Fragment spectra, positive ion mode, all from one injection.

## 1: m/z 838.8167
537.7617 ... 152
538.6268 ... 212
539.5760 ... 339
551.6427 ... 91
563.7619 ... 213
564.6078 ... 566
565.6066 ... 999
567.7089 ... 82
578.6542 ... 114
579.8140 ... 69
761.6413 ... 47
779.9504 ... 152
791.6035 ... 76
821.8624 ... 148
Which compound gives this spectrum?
Ion formula probably C53H106NO5+. What was isolated is the M+2 isotope of that ion. Retention time: 29.0 min.

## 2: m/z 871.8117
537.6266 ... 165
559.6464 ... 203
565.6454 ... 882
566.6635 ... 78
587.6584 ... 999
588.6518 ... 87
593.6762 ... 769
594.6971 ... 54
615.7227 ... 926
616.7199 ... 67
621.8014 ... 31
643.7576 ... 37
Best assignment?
Ion formula probably C55H108NaO5+. This ion alone may not settle the call. Retention time: 29.9 min.

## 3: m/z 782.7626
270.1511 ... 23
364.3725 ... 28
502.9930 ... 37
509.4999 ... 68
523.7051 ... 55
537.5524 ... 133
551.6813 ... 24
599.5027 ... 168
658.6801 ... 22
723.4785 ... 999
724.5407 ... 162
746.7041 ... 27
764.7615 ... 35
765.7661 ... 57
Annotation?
Ion formula probably C49H100NO5+. Some main peaks are unassigned, so the spectrum may be mixed. Retention time: 28.6 min.

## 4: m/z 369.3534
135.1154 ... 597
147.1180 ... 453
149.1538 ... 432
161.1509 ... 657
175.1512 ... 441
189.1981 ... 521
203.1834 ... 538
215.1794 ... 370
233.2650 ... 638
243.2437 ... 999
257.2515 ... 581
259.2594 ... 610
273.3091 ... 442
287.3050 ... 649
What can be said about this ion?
Ion formula C27H45+; adduct and structure open. This scan alone may not settle the call. Some main peaks are unassigned, so the spectrum may be mixed. Retention time: 29.1 min.

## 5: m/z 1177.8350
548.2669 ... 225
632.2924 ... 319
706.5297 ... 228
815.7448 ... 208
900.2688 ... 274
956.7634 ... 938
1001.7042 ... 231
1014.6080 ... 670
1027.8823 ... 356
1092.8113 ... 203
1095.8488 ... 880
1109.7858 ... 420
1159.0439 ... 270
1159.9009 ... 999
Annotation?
Ion formula probably C62H117N2O18+. This ion alone may not settle the call. Retention time: 23.9 min.

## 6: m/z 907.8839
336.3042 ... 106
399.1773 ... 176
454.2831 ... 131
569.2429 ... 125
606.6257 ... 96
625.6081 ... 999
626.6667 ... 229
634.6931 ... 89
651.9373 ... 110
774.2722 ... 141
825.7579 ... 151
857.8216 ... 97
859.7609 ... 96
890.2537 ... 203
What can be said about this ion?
Ion formula probably C57H115N2O5+. This ion alone may not settle the call. Retention time: 30.0 min.

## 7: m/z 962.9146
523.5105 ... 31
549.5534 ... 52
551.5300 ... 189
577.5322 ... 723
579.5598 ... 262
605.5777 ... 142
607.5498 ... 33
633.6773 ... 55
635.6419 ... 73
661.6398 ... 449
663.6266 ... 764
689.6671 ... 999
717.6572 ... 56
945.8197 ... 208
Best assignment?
Ion formula C61H120NO6+; adduct and structure open. Retention time: 30.0 min.

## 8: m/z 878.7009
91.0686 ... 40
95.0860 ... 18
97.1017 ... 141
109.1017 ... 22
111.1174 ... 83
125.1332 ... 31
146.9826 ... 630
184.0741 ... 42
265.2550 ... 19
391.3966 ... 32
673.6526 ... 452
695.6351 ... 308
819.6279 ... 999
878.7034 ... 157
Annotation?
Ion formula probably C50H98NNaO7P+. This ion alone may not settle the call. Retention time: 25.0 min.
Peaks:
  878.7034 C50H98NNaO7P+ precursor
  819.6279 C47H89NaO7P+ (loss of C3H9N)
  673.6526 C45H85O3+
  146.9826 C2H5NaO4P+
  111.1174 C8H15+
  97.1017 C7H13+

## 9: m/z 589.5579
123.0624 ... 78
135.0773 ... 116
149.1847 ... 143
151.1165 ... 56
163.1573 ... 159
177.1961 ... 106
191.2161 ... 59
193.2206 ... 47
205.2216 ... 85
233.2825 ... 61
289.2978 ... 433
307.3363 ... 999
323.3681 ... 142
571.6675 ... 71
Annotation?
Ion formula probably C39H73O3+. Retention time: 28.9 min.
Peaks:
  323.3681 C23H47+
  307.3363 C22H43+

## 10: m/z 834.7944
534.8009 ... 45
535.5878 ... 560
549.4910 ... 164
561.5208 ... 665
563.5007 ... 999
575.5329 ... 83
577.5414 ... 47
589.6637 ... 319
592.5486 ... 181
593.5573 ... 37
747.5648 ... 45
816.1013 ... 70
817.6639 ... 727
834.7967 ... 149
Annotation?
Ion formula probably C53H104NO5+. Retention time: 28.5 min.

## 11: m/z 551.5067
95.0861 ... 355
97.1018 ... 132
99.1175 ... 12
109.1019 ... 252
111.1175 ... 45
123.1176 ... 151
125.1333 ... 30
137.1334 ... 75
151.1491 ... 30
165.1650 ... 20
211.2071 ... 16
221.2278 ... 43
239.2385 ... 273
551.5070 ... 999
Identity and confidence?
Ion formula C35H67O4+; adduct and structure open. Class: Glycerolipids. Retention time: 23.3 min.
Peaks:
  551.5070 C35H67O4+ precursor
  239.2385 C16H31O+
  221.2278 C16H29+
  211.2071 C14H27O+
  165.1650 C12H21+
  151.1491 C11H19+
  137.1334 C10H17+
  125.1333 C9H17+
  123.1176 C9H15+
  111.1175 C8H15+
  109.1019 C8H13+
  97.1018 C7H13+
  95.0861 C7H11+

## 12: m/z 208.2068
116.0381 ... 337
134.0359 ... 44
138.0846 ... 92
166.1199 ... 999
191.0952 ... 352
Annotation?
Ion formula probably C14H26N+. Some main peaks are unassigned, so the spectrum may be mixed. Retention time: 27.0 min.

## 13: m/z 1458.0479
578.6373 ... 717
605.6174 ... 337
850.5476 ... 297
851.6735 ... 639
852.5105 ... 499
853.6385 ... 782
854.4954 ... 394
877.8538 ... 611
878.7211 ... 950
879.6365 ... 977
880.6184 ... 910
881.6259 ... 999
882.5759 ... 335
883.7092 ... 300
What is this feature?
Ion formula probably C81H151O17P2+. This ion alone may not settle the call. Some main peaks are unassigned, so the spectrum may be mixed. Retention time: 26.0 min.

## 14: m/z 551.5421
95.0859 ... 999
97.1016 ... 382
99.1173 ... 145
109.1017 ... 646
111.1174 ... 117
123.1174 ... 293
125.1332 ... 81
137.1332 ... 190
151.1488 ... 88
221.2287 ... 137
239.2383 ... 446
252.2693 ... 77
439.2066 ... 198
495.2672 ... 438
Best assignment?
Candidate ion formulas, none certain: C36H71O3+ 0.83. If right, neutral C36H70O3, [M+H]+. Assuming C36H71O3+: fragment formulas: 239.2383 C16H31O+, 151.1488 C11H19+, 137.1332 C10H17+, 125.1332 C9H17+, 123.1174 C9H15+, 111.1174 C8H15+, 109.1017 C8H13+, 99.1173 C7H15+, 97.1016 C7H13+, 95.0859 C7H11+. Retention time: 29.3 min.

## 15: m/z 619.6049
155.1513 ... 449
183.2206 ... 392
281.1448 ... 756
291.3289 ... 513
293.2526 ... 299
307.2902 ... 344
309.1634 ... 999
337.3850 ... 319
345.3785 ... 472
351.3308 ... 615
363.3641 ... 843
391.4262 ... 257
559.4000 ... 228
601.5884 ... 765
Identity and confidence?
Unknown. Retention time: 29.9 min.

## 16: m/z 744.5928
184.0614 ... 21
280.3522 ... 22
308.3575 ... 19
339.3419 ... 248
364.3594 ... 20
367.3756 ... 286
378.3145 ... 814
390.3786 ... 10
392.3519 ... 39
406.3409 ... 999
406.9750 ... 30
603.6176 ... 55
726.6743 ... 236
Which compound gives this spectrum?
Ion formula C42H83NO7P+; adduct and structure open. This scan alone may not settle the call. Retention time: 23.5 min.

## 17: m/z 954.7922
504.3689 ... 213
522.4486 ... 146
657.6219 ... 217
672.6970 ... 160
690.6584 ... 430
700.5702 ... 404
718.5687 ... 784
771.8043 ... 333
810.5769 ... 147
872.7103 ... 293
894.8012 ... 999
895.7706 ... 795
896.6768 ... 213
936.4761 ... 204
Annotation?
Ion formula probably C56H109NO8P+. This ion alone may not settle the call. Retention time: 26.6 min.

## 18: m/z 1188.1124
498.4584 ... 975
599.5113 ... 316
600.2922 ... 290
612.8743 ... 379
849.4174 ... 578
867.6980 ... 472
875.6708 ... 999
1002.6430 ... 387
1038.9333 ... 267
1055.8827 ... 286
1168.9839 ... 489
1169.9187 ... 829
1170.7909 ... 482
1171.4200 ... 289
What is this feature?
Ion formula probably C74H148NaO8+. This ion alone may not settle the call. Some main peaks are unassigned, so the spectrum may be mixed. Retention time: 25.3 min.

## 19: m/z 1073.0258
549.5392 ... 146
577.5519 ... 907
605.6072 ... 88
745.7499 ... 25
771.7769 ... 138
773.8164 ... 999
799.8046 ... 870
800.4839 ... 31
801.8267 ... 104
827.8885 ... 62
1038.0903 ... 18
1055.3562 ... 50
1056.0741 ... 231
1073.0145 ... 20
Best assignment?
Ion formula probably C69H134NO6+. Retention time: 31.5 min.

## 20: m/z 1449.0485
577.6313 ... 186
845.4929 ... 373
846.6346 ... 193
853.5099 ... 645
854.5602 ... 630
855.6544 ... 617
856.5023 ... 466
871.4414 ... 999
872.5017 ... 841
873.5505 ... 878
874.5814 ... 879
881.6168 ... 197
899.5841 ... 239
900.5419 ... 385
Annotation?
Ion formula probably C79H150NO17P2+. What was isolated is the M+2 isotope of that ion. Retention time: 25.7 min.

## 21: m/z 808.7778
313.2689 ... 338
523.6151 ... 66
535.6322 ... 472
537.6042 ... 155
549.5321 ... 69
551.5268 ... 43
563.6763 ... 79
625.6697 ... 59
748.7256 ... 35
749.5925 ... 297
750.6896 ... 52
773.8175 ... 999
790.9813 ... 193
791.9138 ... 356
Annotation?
Ion formula probably C51H102NO5+. Some main peaks are unassigned, so the spectrum may be mixed. Retention time: 28.2 min.

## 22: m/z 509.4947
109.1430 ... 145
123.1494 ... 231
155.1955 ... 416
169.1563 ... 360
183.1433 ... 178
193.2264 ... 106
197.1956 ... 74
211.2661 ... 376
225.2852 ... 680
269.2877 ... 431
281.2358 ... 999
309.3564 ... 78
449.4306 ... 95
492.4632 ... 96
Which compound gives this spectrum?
Ion formula probably C33H65O3+. This scan alone may not settle the call. Some main peaks are unassigned, so the spectrum may be mixed. Retention time: 28.6 min.

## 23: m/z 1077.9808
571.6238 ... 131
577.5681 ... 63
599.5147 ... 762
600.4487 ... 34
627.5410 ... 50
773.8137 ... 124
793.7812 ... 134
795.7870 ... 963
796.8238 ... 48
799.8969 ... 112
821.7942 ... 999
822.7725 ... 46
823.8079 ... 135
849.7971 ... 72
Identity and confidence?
Ion formula probably C69H130NaO6+. This ion alone may not settle the call. Retention time: 31.5 min.

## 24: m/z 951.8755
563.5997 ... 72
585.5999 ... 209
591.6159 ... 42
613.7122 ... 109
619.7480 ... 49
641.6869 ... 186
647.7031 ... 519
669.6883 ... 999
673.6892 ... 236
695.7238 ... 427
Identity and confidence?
Ion formula probably C61H116NaO5+. This ion alone may not settle the call. Retention time: 30.3 min.

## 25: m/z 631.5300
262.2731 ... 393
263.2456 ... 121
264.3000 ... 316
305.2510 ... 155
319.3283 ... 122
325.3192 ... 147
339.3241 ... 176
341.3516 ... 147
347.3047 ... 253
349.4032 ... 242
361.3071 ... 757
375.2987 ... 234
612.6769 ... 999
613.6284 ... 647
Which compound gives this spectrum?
Ion formula probably C38H72NaO5+. This ion alone may not settle the call. Retention time: 24.0 min.

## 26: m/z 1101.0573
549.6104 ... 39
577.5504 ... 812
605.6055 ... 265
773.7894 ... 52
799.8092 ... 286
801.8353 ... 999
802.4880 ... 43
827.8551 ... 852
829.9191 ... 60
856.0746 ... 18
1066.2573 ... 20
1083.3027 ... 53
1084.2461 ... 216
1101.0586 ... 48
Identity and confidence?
Ion formula probably C71H138NO6+. This scan alone may not settle the call. Retention time: 32.1 min.

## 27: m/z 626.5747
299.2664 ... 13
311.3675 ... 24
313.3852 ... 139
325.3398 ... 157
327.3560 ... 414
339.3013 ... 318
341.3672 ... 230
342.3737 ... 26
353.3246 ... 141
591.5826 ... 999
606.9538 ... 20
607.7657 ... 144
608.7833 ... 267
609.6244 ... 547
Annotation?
Ion formula probably C38H76NO5+. This scan alone may not settle the call. Some main peaks are unassigned, so the spectrum may be mixed. Retention time: 24.0 min.

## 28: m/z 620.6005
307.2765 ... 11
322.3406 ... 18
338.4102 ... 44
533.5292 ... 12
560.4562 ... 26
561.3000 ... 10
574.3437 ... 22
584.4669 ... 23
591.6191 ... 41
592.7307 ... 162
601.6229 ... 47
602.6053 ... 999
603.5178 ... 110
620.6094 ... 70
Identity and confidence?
Reads as inorganic or metal-containing ion. Retention time: 23.9 min.

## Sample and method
Organism or sample type: Homo sapiens
Acquired on: LTQ Orbitrap Velos
Time: 48 h
Material: cells
Strain: HEK293T
Treatment: viral protein M plasmid
Project: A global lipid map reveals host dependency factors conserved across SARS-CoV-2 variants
